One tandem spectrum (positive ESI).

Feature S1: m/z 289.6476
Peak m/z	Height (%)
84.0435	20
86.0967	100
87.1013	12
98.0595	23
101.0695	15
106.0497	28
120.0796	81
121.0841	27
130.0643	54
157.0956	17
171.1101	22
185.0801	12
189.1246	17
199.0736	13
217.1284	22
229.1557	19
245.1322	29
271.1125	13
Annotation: Small ions: 86.0967 C5H12N+. No confident formula. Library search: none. Observed at 125 s.

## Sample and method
Source given for the study: Homo sapiens
Acquired on: maXis
Method: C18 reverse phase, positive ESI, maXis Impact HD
Setting: anaerobic
Strain: Bifidobacterium sp. 12 1 47BFAA
Medium: tryptic soy broth
Extract: SPE, 100% methanol elution
Material: culture supernatant
Project: HMP cultures full set
Keywords: bacteria, cultures, gut
